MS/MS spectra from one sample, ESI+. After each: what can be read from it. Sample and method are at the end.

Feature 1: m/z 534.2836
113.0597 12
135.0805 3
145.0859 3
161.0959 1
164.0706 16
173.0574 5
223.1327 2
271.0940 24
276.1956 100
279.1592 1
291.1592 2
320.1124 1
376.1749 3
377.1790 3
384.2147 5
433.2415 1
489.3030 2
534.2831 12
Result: Tentative formulas, best first: C25H45NO9P+ 0.54. If right, neutral C25H44NO9P, [M+H]+. Under C25H45NO9P+: main product ions: 384.2147 C16H35NO7P+, 276.1956 C17H26NO2+, 271.0940 C9H20O7P+, 173.0574 C4H14O5P+, 164.0706 C9H10NO2+, 113.0597 C6H9O2+. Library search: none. Observed at 6.3 min.

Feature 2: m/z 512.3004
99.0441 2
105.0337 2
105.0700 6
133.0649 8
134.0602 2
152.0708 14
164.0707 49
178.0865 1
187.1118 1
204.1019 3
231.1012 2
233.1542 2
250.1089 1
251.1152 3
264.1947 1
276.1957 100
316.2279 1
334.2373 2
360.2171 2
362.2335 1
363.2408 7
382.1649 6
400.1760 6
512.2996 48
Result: Ion formula probably C30H42NO6+. (p = 0.64). Observed at 6.3 min.
Candidates for C30H41NO6 [M+H]+, with the chance of each: CCCCC(CC)COC(=O)C=Cc1cc(OC)c(O)c2c1CC1C3C=C(OC)C(=O)CC23CCN1C (0.13); other (0.87)
Fragment ions: 105.0700 = C8H9+; 133.0649 = C9H9O+; 152.0708 = C8H10NO2+; 164.0707 = C9H10NO2+; 276.1957 = C17H26NO2+; 382.1649 = C22H24NO5+; 400.1760 = C22H26NO6+; 512.2996 = C30H42NO6+ precursor

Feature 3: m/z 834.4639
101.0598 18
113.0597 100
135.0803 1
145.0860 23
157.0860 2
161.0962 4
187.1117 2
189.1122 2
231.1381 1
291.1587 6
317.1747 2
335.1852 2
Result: Ion formula probably C44H68NO14+. (p = 0.89). Observed at 6.1 min.
Fragment ions: 101.0598 = C5H9O2+; 113.0597 = C6H9O2+; 145.0860 = C7H13O3+; 161.0962 = C11H13O+; 291.1587 = C17H23O4+

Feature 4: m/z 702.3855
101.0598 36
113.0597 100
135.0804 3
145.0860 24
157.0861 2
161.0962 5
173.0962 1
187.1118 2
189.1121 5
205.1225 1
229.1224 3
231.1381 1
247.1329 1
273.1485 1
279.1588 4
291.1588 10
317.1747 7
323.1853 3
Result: Tentative formulas, best first: C38H56NO11+ 0.54. Under C38H56NO11+: main product ions: 317.1747 C19H25O4+, 291.1588 C17H23O4+, 189.1121 C9H17O4+, 161.0962 C11H13O+, 145.0860 C7H13O3+, 113.0597 C6H9O2+, 101.0598 C5H9O2+. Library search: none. Observed at 6.2 min.

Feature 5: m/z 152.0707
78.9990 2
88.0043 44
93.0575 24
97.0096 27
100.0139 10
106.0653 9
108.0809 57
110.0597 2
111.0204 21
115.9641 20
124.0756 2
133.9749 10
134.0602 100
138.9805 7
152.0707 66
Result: Neutral losses: H2O to 134.0602, CO2 to 108.0809. Small ions: 108.0809 C7H10N+, 106.0653 C7H8N+. Formula: undetermined. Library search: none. Observed at 7.4 min.

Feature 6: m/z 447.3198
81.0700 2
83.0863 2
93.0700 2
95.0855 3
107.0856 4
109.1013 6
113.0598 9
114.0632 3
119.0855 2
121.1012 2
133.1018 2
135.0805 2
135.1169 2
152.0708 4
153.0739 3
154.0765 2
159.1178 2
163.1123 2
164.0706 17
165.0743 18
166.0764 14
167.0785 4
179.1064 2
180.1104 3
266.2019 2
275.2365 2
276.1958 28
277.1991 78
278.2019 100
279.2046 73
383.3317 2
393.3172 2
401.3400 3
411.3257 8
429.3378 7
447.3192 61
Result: Small ions: 113.0598 C6H9O2+, 109.1013 C8H13+. Formula: undetermined. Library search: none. Observed at 6.7 min.

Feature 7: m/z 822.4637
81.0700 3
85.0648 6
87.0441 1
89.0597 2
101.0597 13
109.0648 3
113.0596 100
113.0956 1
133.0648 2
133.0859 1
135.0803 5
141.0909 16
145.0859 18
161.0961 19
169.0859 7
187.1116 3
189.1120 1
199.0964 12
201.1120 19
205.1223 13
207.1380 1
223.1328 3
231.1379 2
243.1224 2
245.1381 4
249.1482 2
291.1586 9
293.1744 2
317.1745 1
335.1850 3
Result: Likely C=C(C)C(=O)OCCOCCOCCOCCOCCOc1ccc(C(C)(C)c2ccc(OCCOCCOCCOCCOCCOC(=O)C(=C)C)cc2)cc1 (C43H64O14, [M+NH4]+). (p = 0.75). Observed at 6.0 min.
Candidates for C43H64O14 [M+NH4]+, with the chance of each: C=C(C)C(=O)OCCOCCOCCOCCOCCOc1ccc(C(C)(C)c2ccc(OCCOCCOCCOCCOCCOC(=O)C(=C)C)cc2)cc1 (0.75); C=C(C)C(=O)OCCOC(C)OC(C)OC(C)OC(C)Oc1ccc(C(C)(C)c2ccc(OC(C)OC(C)OC(C)OC(C)OCCOC(=O)C(=C)C)cc2)cc1 (0.07); C=C(C)C(=O)OC(C)OC(C)OC(C)OC(C)OC(C)Oc1ccc(C(C)(C)c2ccc(OC(C)OC(C)OC(C)OC(C)OC(C)OC(=O)C(=C)C)cc2)cc1 (0.03); other (0.15)
Fragment ions: 85.0648 = C5H9O+; 101.0597 = C5H9O2+ from *COC(=O)C(=C)C; 113.0596 = C6H9O2+ from *CCOC(=O)C(=C)C; 135.0803 = C9H11O+; 141.0909 = C8H13O2+; 145.0859 = C7H13O3+ from *COCCOC(=O)C(=C)C; 161.0961 = C11H13O+; 169.0859 = C9H13O3+; 199.0964 = C10H15O4+; 201.1120 = C10H17O4+ from *CCOCCOCCOC(=O)C(=C)C; 205.1223 = C13H17O2+; 291.1586 = C17H23O4+

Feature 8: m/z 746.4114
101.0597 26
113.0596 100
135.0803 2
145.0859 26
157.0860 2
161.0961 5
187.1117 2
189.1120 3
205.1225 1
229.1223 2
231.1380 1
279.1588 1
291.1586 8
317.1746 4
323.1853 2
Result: Tentative formulas, best first: C40H60NO12+ 0.60. Under C40H60NO12+: peaks explained: 291.1586 C17H23O4+, 161.0961 C11H13O+, 145.0859 C7H13O3+, 113.0596 C6H9O2+, 101.0597 C5H9O2+. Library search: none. Observed at 6.2 min.

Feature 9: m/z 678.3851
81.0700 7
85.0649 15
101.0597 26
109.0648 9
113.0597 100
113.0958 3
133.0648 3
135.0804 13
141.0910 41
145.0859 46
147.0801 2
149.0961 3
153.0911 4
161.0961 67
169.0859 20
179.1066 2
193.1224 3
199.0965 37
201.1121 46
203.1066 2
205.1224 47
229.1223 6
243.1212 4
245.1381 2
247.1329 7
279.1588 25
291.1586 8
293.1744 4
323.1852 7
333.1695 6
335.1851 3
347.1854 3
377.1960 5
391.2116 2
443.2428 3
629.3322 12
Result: Ion formula probably C36H56NO11+. (p = 0.66). Observed at 6.0 min.
Fragment ions: 81.0700 = C6H9+; 85.0649 = C5H9O+; 101.0597 = C5H9O2+; 109.0648 = C7H9O+; 113.0597 = C6H9O2+; 135.0804 = C9H11O+; 141.0910 = C8H13O2+; 145.0859 = C7H13O3+; 161.0961 = C11H13O+; 169.0859 = C9H13O3+; 199.0965 = C10H15O4+; 201.1121 = C10H17O4+; 205.1224 = C13H17O2+; 229.1223 = C15H17O2+; 247.1329 = C15H19O3+; 279.1588 = C16H23O4+; 291.1586 = C17H23O4+; 323.1852 = C18H27O5+; 333.1695 = C19H25O5+; 377.1960 = C21H29O6+; 629.3322 = C35H49O10+ (CH7NO lost)

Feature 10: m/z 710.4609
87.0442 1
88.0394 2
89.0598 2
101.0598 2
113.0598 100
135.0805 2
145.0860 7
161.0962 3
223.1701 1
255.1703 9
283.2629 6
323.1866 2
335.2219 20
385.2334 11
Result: Ion formula probably C40H65NNaO8+. Another ion of the same compound would help confirm this. (p = 0.70). Observed at 6.5 min.
Fragment ions: 113.0598 = C6H9O2+; 145.0860 = C7H13O3+; 283.2629 = C18H35O2+; 335.2219 = C20H31O4+; 385.2334 = C22H34NaO4+

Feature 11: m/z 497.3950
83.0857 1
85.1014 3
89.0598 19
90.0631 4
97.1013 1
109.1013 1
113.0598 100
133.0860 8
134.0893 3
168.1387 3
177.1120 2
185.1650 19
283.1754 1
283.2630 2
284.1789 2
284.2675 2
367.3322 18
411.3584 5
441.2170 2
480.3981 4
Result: Tentative formulas, best first: C28H53N2O5+ 0.56. Under C28H53N2O5+: assigned ions: 411.3584 C24H47N2O3+, 367.3322 C22H43N2O2+, 185.1650 C10H21N2O+, 113.0598 C6H9O2+. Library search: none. Observed at 6.4 min.

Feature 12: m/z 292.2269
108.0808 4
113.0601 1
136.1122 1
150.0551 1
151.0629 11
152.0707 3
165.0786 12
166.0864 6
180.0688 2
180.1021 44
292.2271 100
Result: C18H30NO2+; most likely C18H29NO2 as [M+H]+. No structure assigned. (p = 0.73). Observed at 6.5 min.
Fragment ions: 108.0808 = C7H10N+; 151.0629 = C8H9NO2+•; 152.0707 = C8H10NO2+; 165.0786 = C9H11NO2+•; 166.0864 = C9H12NO2+; 180.1021 = C10H14NO2+; 292.2271 = C18H30NO2+ precursor

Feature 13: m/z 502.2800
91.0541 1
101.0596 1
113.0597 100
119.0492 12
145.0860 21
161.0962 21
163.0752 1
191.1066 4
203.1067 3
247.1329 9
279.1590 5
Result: Ion formula probably C28H40NO7+. (p = 0.90). Observed at 6.1 min.
Fragment ions: 113.0597 = C6H9O2+; 119.0492 = C8H7O+; 145.0860 = C7H13O3+; 161.0962 = C11H13O+; 247.1329 = C15H19O3+; 279.1590 = C16H23O4+

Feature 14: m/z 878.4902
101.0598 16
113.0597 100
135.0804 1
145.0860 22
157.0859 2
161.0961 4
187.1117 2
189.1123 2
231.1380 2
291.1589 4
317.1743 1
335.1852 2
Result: Small ions: 145.0860 C7H13O3+, 113.0597 C6H9O2+, 101.0598 C5H9O2+. Formula: undetermined. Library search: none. Observed at 6.1 min.

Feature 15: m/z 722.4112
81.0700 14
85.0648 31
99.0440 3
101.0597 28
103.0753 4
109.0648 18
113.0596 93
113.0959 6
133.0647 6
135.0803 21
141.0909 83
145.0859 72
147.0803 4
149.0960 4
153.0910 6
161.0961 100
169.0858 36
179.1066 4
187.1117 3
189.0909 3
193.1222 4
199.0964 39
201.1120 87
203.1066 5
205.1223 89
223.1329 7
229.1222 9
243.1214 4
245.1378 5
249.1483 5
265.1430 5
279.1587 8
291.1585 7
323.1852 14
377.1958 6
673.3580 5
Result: Tentative formulas, best first: C38H60NO12+ 0.58. Under C38H60NO12+: main product ions: 673.3580 C37H53O11+, 377.1958 C21H29O6+, 323.1852 C18H27O5+, 291.1585 C17H23O4+, 279.1587 C16H23O4+, 265.1430 C15H21O4+, 249.1483 C15H21O3+, 245.1378 C12H21O5+, 229.1222 C15H17O2+, 223.1329 C13H19O3+, 205.1223 C13H17O2+, 203.1066 C13H15O2+, 201.1120 C10H17O4+, 199.0964 C10H15O4+, 179.1066 C11H15O2+, 169.0858 C9H13O3+, 161.0961 C11H13O+, 153.0910 C9H13O2+, 149.0960 C10H13O+, 145.0859 C7H13O3+, 141.0909 C8H13O2+, 135.0803 C9H11O+, 133.0647 C9H9O+, 113.0959 C7H13O+, 113.0596 C6H9O2+, 109.0648 C7H9O+, 103.0753 C5H11O2+, 101.0597 C5H9O2+, 85.0648 C5H9O+, 81.0700 C6H9+. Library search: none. Observed at 6.0 min.

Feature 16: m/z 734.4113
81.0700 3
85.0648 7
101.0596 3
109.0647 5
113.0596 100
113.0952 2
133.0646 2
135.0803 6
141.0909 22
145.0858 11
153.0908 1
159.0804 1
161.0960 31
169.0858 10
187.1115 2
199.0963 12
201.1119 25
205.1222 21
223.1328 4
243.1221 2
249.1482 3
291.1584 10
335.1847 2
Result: Ion formula probably C39H60NO12+. (p = 0.53). Observed at 6.1 min.
Candidates for C39H56O12 [M+NH4]+, with the chance of each: C=C(C)C(=O)OCCOCCOCCOCCOc1ccc(C(C)(C)c2ccc(OCCOCCOCCOCCOC(=O)C(=C)C)cc2)cc1 (0.46); other (0.54)
Fragment ions: 85.0648 = C5H9O+; 109.0647 = C7H9O+; 113.0596 = C6H9O2+; 135.0803 = C9H11O+; 141.0909 = C8H13O2+; 145.0858 = C7H13O3+; 161.0960 = C11H13O+; 169.0858 = C9H13O3+; 199.0963 = C10H15O4+; 201.1119 = C10H17O4+; 205.1222 = C13H17O2+; 223.1328 = C13H19O3+; 291.1584 = C17H23O4+

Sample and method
Organism or sample type: Homo sapiens
Instrument: Q Exactive
Clinical group: no disease reported
Extract: methanol-water (1:1)
Material: tooth powder
Method: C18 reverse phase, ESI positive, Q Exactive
Data set: phase2 1000 teeth
